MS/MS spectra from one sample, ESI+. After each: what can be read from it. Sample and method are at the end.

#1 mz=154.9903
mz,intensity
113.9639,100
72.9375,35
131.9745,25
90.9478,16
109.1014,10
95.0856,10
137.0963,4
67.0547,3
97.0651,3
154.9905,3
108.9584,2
Likely inorganic or metal-containing ion. It comes off at 8.5 min.

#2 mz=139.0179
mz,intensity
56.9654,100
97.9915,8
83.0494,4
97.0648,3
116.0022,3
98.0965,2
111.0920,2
Reads as calcium adduct ion (CaC4H7N2O+). This scan alone may not settle the call. It comes off at 8.8 min.

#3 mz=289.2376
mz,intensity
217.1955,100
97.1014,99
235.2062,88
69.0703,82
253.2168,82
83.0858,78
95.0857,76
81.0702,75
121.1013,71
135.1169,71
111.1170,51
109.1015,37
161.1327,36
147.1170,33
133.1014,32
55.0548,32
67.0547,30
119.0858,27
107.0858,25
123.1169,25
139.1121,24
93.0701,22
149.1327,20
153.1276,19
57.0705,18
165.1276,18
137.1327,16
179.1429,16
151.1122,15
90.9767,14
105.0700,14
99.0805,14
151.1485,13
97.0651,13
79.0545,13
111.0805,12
Likely formula C16H32O4 ([M+H]+, ion C16H33O4+). Class: Fatty Acyls. It comes off at 8.5 min.
Annotated peaks: m/z 55.0548 C4H7+; m/z 57.0705 C4H9+; m/z 67.0547 C5H7+; m/z 69.0703 C5H9+; m/z 79.0545 C6H7+; m/z 81.0702 C6H9+; m/z 83.0858 C6H11+; m/z 93.0701 C7H9+; m/z 95.0857 C7H11+; m/z 97.0651 C6H9O+; m/z 97.1014 C7H13+; m/z 99.0805 C6H11O+; m/z 105.0700 C8H9+; m/z 107.0858 C8H11+; m/z 109.1015 C8H13+; m/z 111.0805 C7H11O+; m/z 111.1170 C8H15+; m/z 119.0858 C9H11+; m/z 121.1013 C9H13+; m/z 123.1169 C9H15+; m/z 133.1014 C10H13+; m/z 135.1169 C10H15+; m/z 137.1327 C10H17+; m/z 139.1121 C9H15O+; m/z 147.1170 C11H15+; m/z 149.1327 C11H17+; m/z 151.1122 C10H15O+; m/z 151.1485 C11H19+; m/z 153.1276 C10H17O+; m/z 217.1955 C16H25+; m/z 235.2062 C16H27O+; m/z 253.2168 C16H29O2+
Structure candidates for C16H32O4 [M+H]+, most likely first: 10,16-dihydroxyhexadecanoic acid, O=C(O)CCCCCCCCC(O)CCCCCCO: 13%; 9,16-dihydroxy-palmitic acid, O=C(O)CCCCCCCC(O)CCCCCCCO: 5%; 11,16-dihydroxyhexadecanoic acid, O=C(O)CCCCCCCCCC(O)CCCCCO: 3%; not listed: 79%

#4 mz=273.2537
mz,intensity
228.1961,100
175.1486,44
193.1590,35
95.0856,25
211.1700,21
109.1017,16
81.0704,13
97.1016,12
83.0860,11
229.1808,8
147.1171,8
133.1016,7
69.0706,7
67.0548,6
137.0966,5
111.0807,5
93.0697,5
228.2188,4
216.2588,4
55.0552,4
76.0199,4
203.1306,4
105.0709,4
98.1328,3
Candidate ion formulas, none certain: C15H33N2O2+ (61% of fragment height). Losses from the precursor: C2H7N to 228.1961. Low-mass fragments fit 97.1016 C7H13+, 95.0856 C7H11+, 83.0860 C6H11+, 67.0548 C5H7+. It comes off at 8.8 min.

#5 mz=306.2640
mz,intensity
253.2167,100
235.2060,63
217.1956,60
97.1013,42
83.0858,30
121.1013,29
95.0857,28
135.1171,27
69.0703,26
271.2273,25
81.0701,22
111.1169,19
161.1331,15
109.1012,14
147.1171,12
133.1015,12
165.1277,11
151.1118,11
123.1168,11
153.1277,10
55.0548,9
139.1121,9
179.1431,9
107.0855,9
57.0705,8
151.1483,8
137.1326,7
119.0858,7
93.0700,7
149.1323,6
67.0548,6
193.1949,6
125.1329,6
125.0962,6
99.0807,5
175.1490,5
[M+NH4]+ of C16H32O4; a weak lead is 8,16-dihydroxyhexadecanoic acid, O=C(O)CCCCCCC(O)CCCCCCCCO or something close to it. Class: Fatty Acyls. It comes off at 8.5 min.
Annotated peaks: m/z 55.0548 C4H7+; m/z 57.0705 C4H9+; m/z 67.0548 C5H7+; m/z 69.0703 C5H9+; m/z 81.0701 C6H9+; m/z 83.0858 C6H11+; m/z 93.0700 C7H9+; m/z 95.0857 C7H11+; m/z 97.1013 C7H13+; m/z 99.0807 C6H11O+; m/z 107.0855 C8H11+; m/z 109.1012 C8H13+; m/z 111.1169 C8H15+; m/z 119.0858 C9H11+; m/z 121.1013 C9H13+; m/z 123.1168 C9H15+; m/z 125.0962 C8H13O+; m/z 125.1329 C9H17+; m/z 133.1015 C10H13+; m/z 135.1171 C10H15+; m/z 137.1326 C10H17+; m/z 139.1121 C9H15O+; m/z 147.1171 C11H15+; m/z 149.1323 C11H17+; m/z 151.1118 C10H15O+; m/z 151.1483 C11H19+; m/z 153.1277 C10H17O+; m/z 161.1331 C12H17+; m/z 165.1277 C11H17O+; m/z 175.1490 C13H19+; m/z 193.1949 C14H25+; m/z 217.1956 C16H25+; m/z 235.2060 C16H27O+; m/z 253.2167 C16H29O2+; m/z 271.2273 C16H31O3+

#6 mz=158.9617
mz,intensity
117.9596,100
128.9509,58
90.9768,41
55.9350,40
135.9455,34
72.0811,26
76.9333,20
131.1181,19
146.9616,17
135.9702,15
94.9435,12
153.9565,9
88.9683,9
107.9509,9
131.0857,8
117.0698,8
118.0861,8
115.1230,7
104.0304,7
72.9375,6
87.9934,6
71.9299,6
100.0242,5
Likely inorganic or metal-containing ion. It comes off at 8.3 min.

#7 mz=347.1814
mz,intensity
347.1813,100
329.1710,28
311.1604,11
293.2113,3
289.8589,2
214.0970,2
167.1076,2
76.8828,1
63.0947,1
Ion formula probably C15H27N2O7+. It comes off at 8.4 min.
Annotated peaks: m/z 167.1076 C10H15O2+; m/z 311.1604 C15H23N2O5+; m/z 329.1710 C15H25N2O6+; m/z 347.1813 precursor
Structure candidates for C15H26N2O7 [M+H]+, most likely first: CCC(CC)C(=O)NCC(O)C(O)C1OC(C(=O)O)=CC(O)C1N: 4%; CCCN(C)C(=O)C1=CC(O)C(NC(C)=O)C(C(O)C(O)CO)O1: 4%; COC1=C(NC(CO)CCC(=O)NCCO)CC(O)(CO)CC1=O (in silico): 3%; not listed: 89%

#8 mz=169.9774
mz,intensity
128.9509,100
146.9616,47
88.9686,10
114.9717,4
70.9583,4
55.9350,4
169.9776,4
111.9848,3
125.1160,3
Likely inorganic or metal-containing ion. It comes off at 8.7 min.

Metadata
Mass spectrometer: Q Exactive
Material: Pickles
Extract: methanol-water 1:1
Method: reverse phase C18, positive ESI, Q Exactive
Title: Burger ingredients common human diet
Keywords: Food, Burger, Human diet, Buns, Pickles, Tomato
